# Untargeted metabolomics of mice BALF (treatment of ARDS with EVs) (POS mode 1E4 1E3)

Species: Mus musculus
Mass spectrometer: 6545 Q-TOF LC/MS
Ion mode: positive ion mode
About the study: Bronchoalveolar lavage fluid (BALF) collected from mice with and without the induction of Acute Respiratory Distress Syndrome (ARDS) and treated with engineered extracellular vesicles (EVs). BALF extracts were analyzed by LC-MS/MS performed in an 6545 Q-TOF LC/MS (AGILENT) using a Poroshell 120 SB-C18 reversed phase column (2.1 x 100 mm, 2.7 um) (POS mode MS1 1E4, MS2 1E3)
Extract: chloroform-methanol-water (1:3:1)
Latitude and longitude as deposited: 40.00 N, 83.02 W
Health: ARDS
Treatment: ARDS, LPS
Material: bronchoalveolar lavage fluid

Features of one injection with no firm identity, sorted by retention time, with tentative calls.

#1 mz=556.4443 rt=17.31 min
89.0601 1000 = C4H9O2+, 133.0873 708, 177.1132 554 = C8H17O4+, 371.2283 321 = C16H35O9+, 221.1383 144 = C10H21O5+, 533.3113 75, 327.2010 60 = C14H31O8+, 71.0486 52 = C4H7O+, 265.1697 50, 346.2434 50, 99.1146 47, 90.0595 46, 87.0450 43 = C4H7O2+, 86.0941 42, 483.2447 39, 279.1274 37, 503.1336 31, 419.2410 28, 551.5129 26, 57.0705 26, 536.2444 23, 530.8746 22
Result: [M+NH4]+ of C28H58O9; probably Octaethylene glycol monododecyl ether, CCCCCCCCCCCCOCCOCCOCCOCCOCCOCCOCCOCCO or a near isomer. Likely class: Organooxygen compounds. Estimated probability 0.73.
Ranked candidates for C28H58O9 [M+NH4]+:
Octaethylene glycol monododecyl ether, CCCCCCCCCCCCOCCOCCOCCOCCOCCOCCOCCOCCO 0.73
something else 0.27

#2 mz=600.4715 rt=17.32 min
133.0862 1000 = C6H13O3+, 89.0601 798 = C4H9O2+, 415.2527 475 = C18H39O10+, 177.1113 265, 91.0750 120 = C4H11O2+, 135.1028 98 = C6H15O3+, 159.0794 78, 130.1569 77, 374.3028 69, 115.0527 66, 327.1942 64, 175.0966 58 = C8H15O4+, 265.1644 52 = C12H25O6+, 239.1509 51 = C10H23O6+, 71.0833 50, 311.1283 49, 240.2401 47, 536.4620 47, 97.0990 47, 497.2643 42, 368.2824 39, 104.1056 37, 131.0706 37, 283.1736 37, 313.2686 36, 478.3309 34, 100.1106 30, 314.2737 28
Result: [M+NH4]+ of C30H62O10; a weak lead is Polidocanol, CCCCCCCCCCCCOCCOCCOCCOCCOCCOCCOCCOCCOCCO or something close to it. Likely class: Organooxygen compounds. Estimated probability 0.69.
Ranked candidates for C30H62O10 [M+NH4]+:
Polidocanol, CCCCCCCCCCCCOCCOCCOCCOCCOCCOCCOCCOCCOCCO 0.69
something else 0.31

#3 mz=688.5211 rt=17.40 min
133.0869 1000 = C6H13O3+, 89.0602 828 = C4H9O2+, 177.1132 267 = C8H17O4+, 503.3083 175 = C22H47O12+, 676.5897 116, 71.0838 101, 168.1080 96, 688.5289 84 = C34H74NO12+ (precursor), 206.0632 83, 115.1114 78 = C7H15O+, 59.0489 77 = C3H7O+, 131.0675 74, 159.0813 70 = C11H11O+, 202.1196 69, 134.0901 61, 233.1752 55 = C12H25O4+, 503.3416 54, 518.3476 53, 459.2851 49, 553.4565 48, 313.1597 45, 372.2497 44, 629.6812 43, 218.9269 42, 87.0455 41, 540.1688 36, 574.9008 36, 323.2276 36
Result: C34H74NO12+; most likely C34H70O12 as [M+NH4]+. No structure assigned. Likely class: Organooxygen compounds. Estimated probability 0.83.
Ranked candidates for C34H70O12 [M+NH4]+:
CCCCCCCCCCCCOCCOCCOCCOCCOCCOCCOCCOCCOCCOCCOCCO 0.36
CCCCCCCCCCC(C)OCCOCCOCCOCCOCCOCCOCCOCCOCCOCCOCCO (in silico) 0.04
something else 0.60

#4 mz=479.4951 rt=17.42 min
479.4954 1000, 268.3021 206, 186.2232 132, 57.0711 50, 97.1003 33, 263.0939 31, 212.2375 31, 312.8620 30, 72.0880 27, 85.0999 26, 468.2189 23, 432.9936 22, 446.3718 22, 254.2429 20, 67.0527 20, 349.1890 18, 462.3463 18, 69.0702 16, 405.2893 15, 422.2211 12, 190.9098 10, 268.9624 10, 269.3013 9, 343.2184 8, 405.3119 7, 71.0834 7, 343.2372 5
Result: The ion is C31H63N2O+. A better scan would help confirm this.

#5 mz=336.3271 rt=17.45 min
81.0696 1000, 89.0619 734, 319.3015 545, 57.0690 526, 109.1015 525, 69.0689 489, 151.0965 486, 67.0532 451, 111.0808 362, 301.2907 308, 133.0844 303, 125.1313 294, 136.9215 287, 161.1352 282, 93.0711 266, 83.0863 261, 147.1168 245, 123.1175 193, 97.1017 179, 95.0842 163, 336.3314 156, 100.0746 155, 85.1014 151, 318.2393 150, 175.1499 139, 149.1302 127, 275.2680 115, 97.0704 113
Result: The ion is C22H42NO+.

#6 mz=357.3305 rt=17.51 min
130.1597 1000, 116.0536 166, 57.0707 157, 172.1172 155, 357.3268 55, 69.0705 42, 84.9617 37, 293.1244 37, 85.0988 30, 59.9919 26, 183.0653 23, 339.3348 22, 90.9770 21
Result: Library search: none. Formula: undetermined.

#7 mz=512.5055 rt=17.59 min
512.5057 1000 = C32H66NO3+ (precursor), 256.2653 325 = C16H34NO+, 283.2656 213, 89.0593 46, 133.0867 25, 230.2450 19, 222.9488 17, 102.0899 14, 327.2009 14, 99.1169 13 = C7H15+, 466.3384 12, 494.4765 12, 164.0680 12, 115.0531 11, 274.2831 10, 71.0276 7, 328.2003 7
Result: Ion formula probably C32H66NO3+. A better scan would help confirm this. Estimated probability 0.85.

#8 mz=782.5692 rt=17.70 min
184.0751 1000 = C12H10NO+, 782.5677 586 = C42H82NNaO8P+ (precursor), 723.4929 443 = C39H73NaO8P+ (C3H9N lost), 599.5027 248, 146.9842 206 = C4H4O4P+, 86.0967 186 = C5H12N+, 478.3293 113, 577.5228 88, 757.5668 70, 386.7670 61, 691.6004 46, 109.1009 39, 442.2545 39, 598.4919 38, 749.5012 37, 724.5151 37, 583.3853 36, 479.3335 36, 498.3051 34, 526.3282 34, 551.5110 34, 60.0805 33, 97.0995 32, 742.5762 30, 769.4737 30, 535.5027 29, 445.2703 29, 599.5499 27
Result: Ion formula probably C42H82NNaO8P+. Estimated probability 0.89.

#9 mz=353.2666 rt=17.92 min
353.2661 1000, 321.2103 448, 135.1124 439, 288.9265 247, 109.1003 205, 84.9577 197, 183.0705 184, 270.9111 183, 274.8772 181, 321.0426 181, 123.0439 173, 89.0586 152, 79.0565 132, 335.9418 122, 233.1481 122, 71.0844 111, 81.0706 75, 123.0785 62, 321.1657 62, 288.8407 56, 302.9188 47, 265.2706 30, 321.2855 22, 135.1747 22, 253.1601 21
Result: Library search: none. Formula: undetermined.

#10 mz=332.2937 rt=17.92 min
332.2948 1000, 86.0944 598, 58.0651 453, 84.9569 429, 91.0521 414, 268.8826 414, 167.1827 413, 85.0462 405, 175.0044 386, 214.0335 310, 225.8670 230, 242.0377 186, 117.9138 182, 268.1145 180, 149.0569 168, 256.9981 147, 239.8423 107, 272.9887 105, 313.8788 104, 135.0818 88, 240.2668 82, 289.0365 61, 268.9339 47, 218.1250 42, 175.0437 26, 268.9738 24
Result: Ion formula probably C20H39NNaO+. This ion alone may not settle the call. Much of the strong signal is not assigned to this ion.

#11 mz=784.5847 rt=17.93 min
184.0742 1000 = C5H15NO4P+, 784.5854 214 = C44H83NO8P+ (precursor), 725.5101 129 = C41H74O8P+ (C3H9N lost), 81.0325 117, 146.9804 97, 86.0962 92 = C5H12N+, 81.0692 59 = C6H9+, 242.1384 58 = C12H20NO4+, 601.5181 51 = C39H69O4+, 325.1877 50, 280.1767 49, 688.4186 41, 391.2231 38, 579.5270 35, 95.0523 35, 121.1015 32, 185.0807 31, 419.3961 30, 95.0871 30, 313.2708 30, 509.2361 28, 753.4792 24, 277.1436 24, 649.4457 24, 123.0799 23, 475.4564 23, 337.2705 23, 185.0931 22
Result: Tentatively the lipid PC 36:3 (C44H82NO8P, [M+H]+). Estimated probability 0.58.

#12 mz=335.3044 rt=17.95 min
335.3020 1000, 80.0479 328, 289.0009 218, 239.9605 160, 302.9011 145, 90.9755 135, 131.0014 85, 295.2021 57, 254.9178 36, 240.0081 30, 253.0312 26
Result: The ion is C19H40N2NaO+. This ion alone may not settle the call.

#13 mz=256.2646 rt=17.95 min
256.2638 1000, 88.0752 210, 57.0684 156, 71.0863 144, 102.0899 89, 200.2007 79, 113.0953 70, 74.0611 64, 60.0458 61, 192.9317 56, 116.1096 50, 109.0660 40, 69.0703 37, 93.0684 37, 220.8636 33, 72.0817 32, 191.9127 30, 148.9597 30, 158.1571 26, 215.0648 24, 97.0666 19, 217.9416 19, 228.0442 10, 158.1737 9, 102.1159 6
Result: C16H34NO+; most likely C16H33NO as [M+H]+. No structure assigned.

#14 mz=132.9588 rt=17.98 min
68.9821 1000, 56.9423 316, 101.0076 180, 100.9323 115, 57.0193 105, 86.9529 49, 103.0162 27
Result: Reads as inorganic or metal-containing ion. Estimated probability 0.80.

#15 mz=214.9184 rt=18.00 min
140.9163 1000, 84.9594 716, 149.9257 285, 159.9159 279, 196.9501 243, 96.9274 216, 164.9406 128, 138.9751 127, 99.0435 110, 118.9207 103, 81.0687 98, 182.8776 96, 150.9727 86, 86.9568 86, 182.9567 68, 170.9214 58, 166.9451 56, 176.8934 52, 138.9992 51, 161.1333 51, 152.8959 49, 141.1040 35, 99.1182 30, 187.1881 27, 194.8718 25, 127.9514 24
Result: Reads as inorganic or metal-containing ion. Estimated probability 0.65.

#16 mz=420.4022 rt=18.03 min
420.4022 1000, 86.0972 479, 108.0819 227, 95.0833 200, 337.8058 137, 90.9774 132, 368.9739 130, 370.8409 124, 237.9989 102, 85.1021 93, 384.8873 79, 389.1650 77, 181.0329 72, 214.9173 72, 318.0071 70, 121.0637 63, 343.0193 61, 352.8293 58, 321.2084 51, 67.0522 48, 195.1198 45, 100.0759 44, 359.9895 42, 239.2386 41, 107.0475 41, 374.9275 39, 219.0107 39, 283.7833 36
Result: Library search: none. Formula: undetermined.

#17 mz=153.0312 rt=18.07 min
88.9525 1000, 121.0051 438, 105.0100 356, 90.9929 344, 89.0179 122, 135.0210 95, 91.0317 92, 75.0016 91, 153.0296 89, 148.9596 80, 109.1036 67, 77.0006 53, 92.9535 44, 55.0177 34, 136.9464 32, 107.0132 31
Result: Ion formula probably C4H10O4P+.

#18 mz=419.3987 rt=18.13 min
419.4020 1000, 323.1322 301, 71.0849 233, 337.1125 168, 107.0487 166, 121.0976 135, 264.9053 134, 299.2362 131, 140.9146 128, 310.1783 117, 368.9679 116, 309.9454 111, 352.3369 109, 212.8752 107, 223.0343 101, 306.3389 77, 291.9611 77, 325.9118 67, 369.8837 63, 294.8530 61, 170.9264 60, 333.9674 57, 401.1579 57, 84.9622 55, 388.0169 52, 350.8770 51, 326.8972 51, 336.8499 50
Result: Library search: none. Formula: undetermined.

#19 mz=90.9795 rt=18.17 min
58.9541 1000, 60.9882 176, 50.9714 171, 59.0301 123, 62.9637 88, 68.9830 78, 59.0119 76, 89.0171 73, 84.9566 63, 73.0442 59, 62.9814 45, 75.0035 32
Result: Reads as inorganic or metal-containing ion. Estimated probability 0.80.
